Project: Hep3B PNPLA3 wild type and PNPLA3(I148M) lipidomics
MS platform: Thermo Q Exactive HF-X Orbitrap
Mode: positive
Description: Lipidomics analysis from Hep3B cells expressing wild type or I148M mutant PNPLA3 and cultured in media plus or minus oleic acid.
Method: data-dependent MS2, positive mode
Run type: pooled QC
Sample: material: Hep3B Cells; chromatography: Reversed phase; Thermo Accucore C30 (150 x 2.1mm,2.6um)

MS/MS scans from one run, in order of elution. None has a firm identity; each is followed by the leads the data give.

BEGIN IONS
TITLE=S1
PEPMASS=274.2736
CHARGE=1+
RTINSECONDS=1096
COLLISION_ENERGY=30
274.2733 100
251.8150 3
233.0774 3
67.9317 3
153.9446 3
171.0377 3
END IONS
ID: Tentative composition C16H36NO2+. A better scan would help confirm this.

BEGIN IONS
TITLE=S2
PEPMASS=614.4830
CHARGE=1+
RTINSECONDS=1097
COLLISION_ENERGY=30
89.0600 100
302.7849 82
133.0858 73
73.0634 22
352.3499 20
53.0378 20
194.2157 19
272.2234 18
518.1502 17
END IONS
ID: Tentative composition C31H68NO10+.
Peaks: 272.2234 C15H30NO3+; 133.0858 C6H13O3+; 89.0600 C4H9O2+; 53.0378 C4H5+
Ranked candidates for C31H64O10 [M+NH4]+: CCCCCCCCCCCCCOCCOCCOCCOCCOCCOCCOCCOCCOCCO 0.16; CCCCCCCOCCOCCOCCOCCOCCOCCOCCOCCOCCOCCCCCC 0.03; other 0.81

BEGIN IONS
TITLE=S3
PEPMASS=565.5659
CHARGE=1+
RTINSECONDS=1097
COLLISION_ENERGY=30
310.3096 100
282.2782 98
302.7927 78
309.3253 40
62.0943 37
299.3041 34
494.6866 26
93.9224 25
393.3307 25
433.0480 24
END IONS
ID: Tentative composition C36H73N2O2+. The call may need more than this one scan. Some main peaks are unassigned, so the spectrum may be mixed.

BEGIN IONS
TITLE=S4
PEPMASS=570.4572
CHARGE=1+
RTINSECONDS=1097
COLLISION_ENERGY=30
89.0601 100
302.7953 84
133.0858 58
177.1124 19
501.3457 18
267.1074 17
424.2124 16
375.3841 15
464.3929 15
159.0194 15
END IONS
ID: Tentative composition C29H64NO9+. The call may need more than this one scan.

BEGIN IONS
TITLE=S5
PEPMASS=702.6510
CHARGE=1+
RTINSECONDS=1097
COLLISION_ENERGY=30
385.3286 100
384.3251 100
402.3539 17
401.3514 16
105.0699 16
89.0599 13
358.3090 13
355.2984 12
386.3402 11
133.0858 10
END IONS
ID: No confident formula. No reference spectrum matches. The spectrum may be mixed.

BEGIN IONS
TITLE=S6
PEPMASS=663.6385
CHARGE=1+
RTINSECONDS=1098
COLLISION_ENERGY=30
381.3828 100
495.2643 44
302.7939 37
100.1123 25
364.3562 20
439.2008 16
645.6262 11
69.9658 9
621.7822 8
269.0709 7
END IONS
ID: Ion formula C42H83N2O3+; adduct and structure open. This ion alone may not settle the call. The spectrum may be mixed.

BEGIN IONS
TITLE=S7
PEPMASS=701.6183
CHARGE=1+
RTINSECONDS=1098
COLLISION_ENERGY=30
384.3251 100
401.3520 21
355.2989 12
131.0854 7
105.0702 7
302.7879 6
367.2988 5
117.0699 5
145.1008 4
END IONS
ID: Tentative composition C44H81N2O4+.
Peaks: 131.0854 C10H11+; 117.0699 C9H9+; 105.0702 C8H9+
Ranked candidates for C44H80N2O4 [M+H]+: CCCCCCC(O)CCCCCCCCCCC(=O)NCc1cccc(CNC(=O)CCCCCCCCCCC(O)CCCCCC)c1 0.50; other 0.50

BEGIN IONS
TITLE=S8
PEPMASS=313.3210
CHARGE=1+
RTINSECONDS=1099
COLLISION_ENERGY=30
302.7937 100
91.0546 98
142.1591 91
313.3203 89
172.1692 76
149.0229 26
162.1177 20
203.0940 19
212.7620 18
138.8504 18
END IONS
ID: Tentative composition C19H41N2O+. A better scan would help confirm this.

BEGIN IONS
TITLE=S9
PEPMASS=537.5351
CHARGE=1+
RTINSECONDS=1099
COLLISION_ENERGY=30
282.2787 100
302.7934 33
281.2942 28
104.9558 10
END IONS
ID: Tentative composition C34H69N2O2+.

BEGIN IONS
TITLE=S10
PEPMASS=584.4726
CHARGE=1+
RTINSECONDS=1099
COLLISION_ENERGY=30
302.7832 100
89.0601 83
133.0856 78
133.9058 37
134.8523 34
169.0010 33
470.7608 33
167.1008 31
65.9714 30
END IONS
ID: Tentative composition C30H66NO9+. Some main peaks are unassigned, so the spectrum may be mixed.

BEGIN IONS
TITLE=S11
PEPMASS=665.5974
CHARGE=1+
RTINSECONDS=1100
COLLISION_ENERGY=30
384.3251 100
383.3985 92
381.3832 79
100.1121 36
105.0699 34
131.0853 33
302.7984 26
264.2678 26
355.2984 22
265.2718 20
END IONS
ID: No confident formula. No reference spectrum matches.

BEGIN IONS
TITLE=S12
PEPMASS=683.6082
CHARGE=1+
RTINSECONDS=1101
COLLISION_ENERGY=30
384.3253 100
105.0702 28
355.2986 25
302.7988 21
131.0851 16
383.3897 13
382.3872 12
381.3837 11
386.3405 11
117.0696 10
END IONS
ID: Candidate ion formulas, none certain: C42H84O4P+, score 0.14. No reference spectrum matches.

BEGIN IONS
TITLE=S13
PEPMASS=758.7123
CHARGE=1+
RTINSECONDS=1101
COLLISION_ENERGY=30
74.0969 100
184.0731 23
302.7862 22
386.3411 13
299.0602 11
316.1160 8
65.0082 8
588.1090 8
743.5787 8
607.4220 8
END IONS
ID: Candidate ion formulas, none certain: C48H92N3O3+, score 0.13. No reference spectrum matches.

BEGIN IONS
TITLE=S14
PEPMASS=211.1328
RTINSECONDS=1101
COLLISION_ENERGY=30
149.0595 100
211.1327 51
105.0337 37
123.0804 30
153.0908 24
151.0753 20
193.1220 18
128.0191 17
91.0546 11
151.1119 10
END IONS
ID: Ion C12H19O3+, likely [M+H]+ of C12H18O3; structure open.
Peaks: 211.1327 C12H19O3+ (precursor); 193.1220 C12H17O2+; 153.0908 C9H13O2+; 151.1119 C10H15O+; 151.0753 C9H11O2+; 149.0595 C9H9O2+; 123.0804 C8H11O+; 105.0337 C7H5O+; 91.0546 C7H7+

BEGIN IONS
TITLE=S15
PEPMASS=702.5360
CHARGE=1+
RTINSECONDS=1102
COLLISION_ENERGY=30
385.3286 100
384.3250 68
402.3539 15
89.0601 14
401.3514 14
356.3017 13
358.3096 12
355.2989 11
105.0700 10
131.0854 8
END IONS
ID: No confident formula. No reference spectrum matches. The spectrum may be mixed.
